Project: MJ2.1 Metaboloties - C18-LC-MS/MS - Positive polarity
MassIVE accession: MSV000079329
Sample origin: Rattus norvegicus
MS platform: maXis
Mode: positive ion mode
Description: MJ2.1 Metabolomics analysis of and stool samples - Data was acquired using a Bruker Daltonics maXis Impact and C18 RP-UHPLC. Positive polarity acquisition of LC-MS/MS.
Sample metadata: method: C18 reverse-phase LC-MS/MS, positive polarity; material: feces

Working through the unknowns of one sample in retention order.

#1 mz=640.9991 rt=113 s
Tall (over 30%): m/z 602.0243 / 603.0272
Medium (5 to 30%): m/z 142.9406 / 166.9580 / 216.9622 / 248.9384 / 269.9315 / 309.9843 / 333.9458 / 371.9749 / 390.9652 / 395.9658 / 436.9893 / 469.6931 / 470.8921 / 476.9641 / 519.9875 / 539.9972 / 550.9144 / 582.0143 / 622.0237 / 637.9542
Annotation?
Reads as inorganic or metal-containing ion.

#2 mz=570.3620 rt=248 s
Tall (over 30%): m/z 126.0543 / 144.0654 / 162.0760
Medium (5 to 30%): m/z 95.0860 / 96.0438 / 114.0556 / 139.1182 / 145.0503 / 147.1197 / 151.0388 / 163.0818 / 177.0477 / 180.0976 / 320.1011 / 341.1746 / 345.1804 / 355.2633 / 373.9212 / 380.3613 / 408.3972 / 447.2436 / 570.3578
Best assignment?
By mass alone: 144.0654 C6H10NO3+, 114.0556 C5H8NO2+, 95.0860 C7H11+.

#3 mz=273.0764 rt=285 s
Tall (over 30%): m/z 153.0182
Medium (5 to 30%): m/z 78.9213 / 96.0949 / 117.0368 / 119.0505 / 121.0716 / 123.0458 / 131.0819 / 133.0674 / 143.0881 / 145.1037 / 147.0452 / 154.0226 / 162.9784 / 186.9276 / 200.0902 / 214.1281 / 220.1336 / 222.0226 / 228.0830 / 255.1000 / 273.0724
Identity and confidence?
[M+H]+ of C15H12O5; a weak lead is naringenin, O=C1CC(c2ccc(O)cc2)Oc2cc(O)cc(O)c21 or something close to it.
Candidates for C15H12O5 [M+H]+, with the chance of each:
- 21% naringenin, O=C1CC(c2ccc(O)cc2)Oc2cc(O)cc(O)c21
- 79% something else
Peak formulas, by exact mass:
- m/z 153.0182 C7H5O4+
